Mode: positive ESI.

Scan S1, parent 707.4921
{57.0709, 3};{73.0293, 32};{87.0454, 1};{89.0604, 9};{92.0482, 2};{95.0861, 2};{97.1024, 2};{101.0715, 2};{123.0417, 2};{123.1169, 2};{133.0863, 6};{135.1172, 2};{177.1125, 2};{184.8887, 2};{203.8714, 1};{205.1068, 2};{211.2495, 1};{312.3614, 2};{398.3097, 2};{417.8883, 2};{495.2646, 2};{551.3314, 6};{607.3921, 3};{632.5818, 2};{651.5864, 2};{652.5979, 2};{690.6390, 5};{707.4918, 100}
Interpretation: Small ions: 135.1172 C10H15+, 123.1169 C9H15+, 101.0715 C4H9N2O+, 95.0861 C7H11+, 89.0604 C4H9O2+, 73.0293 C3H5O2+, 57.0709 C4H9+. Formula: undetermined. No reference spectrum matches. tR 20.1 min.

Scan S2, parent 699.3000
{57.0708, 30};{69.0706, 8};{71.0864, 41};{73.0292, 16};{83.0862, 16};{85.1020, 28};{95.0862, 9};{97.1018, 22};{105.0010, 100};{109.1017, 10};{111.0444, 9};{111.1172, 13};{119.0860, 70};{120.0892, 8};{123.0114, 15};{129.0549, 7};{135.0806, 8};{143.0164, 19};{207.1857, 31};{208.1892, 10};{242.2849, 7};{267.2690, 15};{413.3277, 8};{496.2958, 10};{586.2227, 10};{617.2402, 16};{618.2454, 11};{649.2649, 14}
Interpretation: Small ions: 119.0860 C9H11+, 111.1172 C8H15+, 109.1017 C8H13+, 97.1018 C7H13+, 95.0862 C7H11+, 85.1020 C6H13+, 83.0862 C6H11+, 73.0292 C3H5O2+, 71.0864 C5H11+, 69.0706 C5H9+, 57.0708 C4H9+. Formula: undetermined. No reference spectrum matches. tR 20.2 min.

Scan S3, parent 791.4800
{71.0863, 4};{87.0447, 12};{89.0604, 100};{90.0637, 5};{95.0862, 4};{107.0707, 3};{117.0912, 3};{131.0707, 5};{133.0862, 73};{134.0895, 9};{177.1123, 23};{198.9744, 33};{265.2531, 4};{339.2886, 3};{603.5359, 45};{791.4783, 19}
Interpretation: Small ions: 89.0604 C4H9O2+, 87.0447 C4H7O2+. Formula: undetermined. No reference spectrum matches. tR 20.4 min.

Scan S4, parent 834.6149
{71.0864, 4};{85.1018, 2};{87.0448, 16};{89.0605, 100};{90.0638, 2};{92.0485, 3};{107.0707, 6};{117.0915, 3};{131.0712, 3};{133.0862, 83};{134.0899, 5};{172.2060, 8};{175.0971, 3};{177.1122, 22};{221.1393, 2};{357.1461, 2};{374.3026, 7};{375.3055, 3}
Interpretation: [M+NH4]+ of C41H84O15; a weak lead is CCCCCCCCCCCCCOCCOCCOCCOCCOCCOCCOCCOCCOCCOCCOCCOCCOCCOCCO or something close to it. Likely class: Organooxygen compounds. tR 20.4 min.
Structure candidates for C41H84O15 [M+NH4]+, most likely first: CCCCCCCCCCCCCOCCOCCOCCOCCOCCOCCOCCOCCOCCOCCOCCOCCOCCOCCO, p=0.37 | CC(C)CCCCCCCCCCOCCOCCOCCOCCOCCOCCOCCOCCOCCOCCOCCOCCOCCOCCO, p=0.05 | other, p=0.58
Peaks: 177.1122 C8H17O4+ | 172.2060 C11H26N+ | 133.0862 C6H13O3+ | 107.0707 C4H11O3+ | 89.0605 C4H9O2+ | 87.0448 C4H7O2+

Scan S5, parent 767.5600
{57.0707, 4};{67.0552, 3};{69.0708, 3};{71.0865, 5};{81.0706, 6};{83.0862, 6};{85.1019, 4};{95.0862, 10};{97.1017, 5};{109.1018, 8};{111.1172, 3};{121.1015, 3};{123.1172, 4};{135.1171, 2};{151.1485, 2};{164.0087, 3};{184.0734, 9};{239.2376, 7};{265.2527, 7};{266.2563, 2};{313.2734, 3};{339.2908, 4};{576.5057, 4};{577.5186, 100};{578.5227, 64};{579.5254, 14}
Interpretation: Small ions: 109.1018 C8H13+, 95.0862 C7H11+, 83.0862 C6H11+, 81.0706 C6H9+. Formula: undetermined. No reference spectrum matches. tR 20.4 min.

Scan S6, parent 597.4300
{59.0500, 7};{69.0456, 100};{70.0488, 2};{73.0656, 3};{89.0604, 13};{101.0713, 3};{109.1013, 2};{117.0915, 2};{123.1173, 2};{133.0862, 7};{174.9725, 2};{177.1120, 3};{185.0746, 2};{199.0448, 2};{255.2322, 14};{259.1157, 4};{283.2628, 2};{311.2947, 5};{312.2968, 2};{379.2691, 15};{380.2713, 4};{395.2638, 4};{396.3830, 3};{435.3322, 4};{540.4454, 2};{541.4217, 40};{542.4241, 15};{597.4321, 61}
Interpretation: Small ions: 89.0604 C4H9O2+, 69.0456 C3H5N2+, 59.0500 C3H7O+. Formula: undetermined. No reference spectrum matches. tR 20.4 min.

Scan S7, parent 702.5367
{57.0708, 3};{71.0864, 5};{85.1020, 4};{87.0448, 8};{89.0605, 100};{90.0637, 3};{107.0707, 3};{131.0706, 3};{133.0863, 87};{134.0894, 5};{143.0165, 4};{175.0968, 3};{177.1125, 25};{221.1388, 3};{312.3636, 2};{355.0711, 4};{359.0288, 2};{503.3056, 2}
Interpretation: Ion formula probably C35H76NO12+. tR 20.4 min.
Structure candidates for C35H72O12 [M+NH4]+, most likely first: CCCCCCCCCCCCCOCCOCCOCCOCCOCCOCCOCCOCCOCCOCCOCCO, p=0.41 | other, p=0.59
Peaks: 177.1125 C8H17O4+ | 133.0863 C6H13O3+ | 89.0605 C4H9O2+ | 87.0448 C4H7O2+ | 71.0864 C5H11+

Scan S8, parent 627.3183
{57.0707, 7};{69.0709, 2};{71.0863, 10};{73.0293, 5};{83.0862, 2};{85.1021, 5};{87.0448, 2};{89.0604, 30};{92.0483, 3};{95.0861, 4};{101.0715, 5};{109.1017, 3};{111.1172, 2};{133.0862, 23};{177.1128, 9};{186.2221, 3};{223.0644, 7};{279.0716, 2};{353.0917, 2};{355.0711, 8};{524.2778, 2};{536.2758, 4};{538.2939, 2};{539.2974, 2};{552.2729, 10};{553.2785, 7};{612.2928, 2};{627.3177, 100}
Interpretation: Small ions: 111.1172 C8H15+, 109.1017 C8H13+, 101.0715 C4H9N2O+, 95.0861 C7H11+, 89.0604 C4H9O2+, 87.0448 C4H7O2+, 85.1021 C6H13+, 83.0862 C6H11+, 73.0293 C3H5O2+, 71.0863 C5H11+, 69.0709 C5H9+, 57.0707 C4H9+. Formula: undetermined. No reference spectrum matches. tR 20.4 min.

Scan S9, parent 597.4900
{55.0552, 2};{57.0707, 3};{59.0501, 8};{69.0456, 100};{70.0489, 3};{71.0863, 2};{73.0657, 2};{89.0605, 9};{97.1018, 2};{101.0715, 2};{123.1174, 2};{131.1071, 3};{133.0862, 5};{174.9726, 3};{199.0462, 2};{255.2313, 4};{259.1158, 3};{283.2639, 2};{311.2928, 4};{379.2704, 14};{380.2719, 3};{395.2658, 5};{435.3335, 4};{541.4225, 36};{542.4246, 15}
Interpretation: Ion formula probably C37H66NaO4+. Another ion of the same compound would help confirm this. Much of the strong signal is not assigned to this ion. tR 20.5 min.

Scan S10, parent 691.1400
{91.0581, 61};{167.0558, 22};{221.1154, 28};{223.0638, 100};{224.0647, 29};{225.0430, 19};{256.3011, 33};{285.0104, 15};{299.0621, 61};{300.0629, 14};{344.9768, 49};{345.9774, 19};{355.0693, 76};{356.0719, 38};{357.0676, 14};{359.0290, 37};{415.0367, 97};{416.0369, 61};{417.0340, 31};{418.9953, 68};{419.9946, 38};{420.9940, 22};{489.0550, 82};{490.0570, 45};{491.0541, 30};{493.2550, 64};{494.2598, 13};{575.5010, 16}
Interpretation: Formula: undetermined. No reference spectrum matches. tR 20.5 min.

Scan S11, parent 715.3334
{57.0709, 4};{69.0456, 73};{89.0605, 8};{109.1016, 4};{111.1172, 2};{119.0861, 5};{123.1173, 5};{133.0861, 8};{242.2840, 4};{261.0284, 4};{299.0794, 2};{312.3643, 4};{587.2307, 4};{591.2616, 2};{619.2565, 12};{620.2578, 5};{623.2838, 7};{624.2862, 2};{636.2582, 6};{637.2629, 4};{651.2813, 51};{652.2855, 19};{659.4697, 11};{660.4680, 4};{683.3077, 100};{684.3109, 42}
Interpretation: Mass differences fit CH4O to 683.3077. Small ions: 89.0605 C4H9O2+, 69.0456 C3H5N2+. Formula: undetermined. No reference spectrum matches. tR 20.6 min.

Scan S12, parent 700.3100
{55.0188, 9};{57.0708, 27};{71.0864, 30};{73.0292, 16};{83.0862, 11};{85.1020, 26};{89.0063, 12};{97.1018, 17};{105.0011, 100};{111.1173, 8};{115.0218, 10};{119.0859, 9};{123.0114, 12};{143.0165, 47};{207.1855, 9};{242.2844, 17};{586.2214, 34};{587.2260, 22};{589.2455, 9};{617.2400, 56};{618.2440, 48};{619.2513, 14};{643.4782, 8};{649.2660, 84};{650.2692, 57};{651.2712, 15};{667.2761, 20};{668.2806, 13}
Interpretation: Small ions: 119.0859 C9H11+, 111.1173 C8H15+, 97.1018 C7H13+, 85.1020 C6H13+, 83.0862 C6H11+, 73.0292 C3H5O2+, 71.0864 C5H11+, 57.0708 C4H9+, 55.0188 C3H3O+. Formula: undetermined. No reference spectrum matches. tR 20.6 min.

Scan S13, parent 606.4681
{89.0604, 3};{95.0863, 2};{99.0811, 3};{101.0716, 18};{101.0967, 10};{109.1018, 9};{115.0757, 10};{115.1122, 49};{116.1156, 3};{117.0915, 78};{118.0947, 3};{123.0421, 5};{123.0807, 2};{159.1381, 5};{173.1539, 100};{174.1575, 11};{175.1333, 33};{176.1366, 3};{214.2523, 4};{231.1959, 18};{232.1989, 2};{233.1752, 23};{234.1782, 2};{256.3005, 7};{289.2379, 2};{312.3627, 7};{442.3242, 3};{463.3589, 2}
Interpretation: Small ions: 109.1018 C8H13+, 101.0716 C4H9N2O+. Formula: undetermined. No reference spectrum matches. tR 20.7 min.

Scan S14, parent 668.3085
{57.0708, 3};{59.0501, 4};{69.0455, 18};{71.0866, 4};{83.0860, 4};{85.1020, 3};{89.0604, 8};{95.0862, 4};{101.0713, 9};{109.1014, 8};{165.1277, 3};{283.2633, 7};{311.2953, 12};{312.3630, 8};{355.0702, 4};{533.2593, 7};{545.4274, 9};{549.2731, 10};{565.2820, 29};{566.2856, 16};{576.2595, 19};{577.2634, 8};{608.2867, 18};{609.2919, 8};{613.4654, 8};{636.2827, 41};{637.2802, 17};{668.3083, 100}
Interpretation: Mass differences fit CH4O to 636.2827. Small ions: 109.1014 C8H13+, 101.0713 C4H9N2O+, 95.0862 C7H11+, 89.0604 C4H9O2+, 85.1020 C6H13+, 83.0860 C6H11+, 71.0866 C5H11+, 69.0455 C3H5N2+, 59.0501 C3H7O+, 57.0708 C4H9+. Formula: undetermined. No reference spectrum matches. tR 20.8 min.

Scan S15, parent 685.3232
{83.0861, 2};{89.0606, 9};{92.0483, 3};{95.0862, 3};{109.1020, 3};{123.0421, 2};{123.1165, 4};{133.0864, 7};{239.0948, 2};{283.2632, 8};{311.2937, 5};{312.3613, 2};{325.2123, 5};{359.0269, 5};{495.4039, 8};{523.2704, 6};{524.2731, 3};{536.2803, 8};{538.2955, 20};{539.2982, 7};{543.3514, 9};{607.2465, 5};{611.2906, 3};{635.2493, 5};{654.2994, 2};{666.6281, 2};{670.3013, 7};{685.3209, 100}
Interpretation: Mass differences fit C6H10O5 to 523.2704. Small ions: 109.1020 C8H13+, 95.0862 C7H11+, 89.0606 C4H9O2+, 83.0861 C6H11+. Formula: undetermined. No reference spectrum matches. tR 20.8 min.

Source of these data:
Sample origin: Nostoc punctiforme
MS platform: Q Exactive
Preparation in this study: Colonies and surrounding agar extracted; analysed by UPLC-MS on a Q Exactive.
Strain: ATCC 29133 (PCC 73102)
Extract: colony and surrounding agar
Genotype: pks2 knockout
Study: Nostoc punctiforme ATCC 29133
Accession: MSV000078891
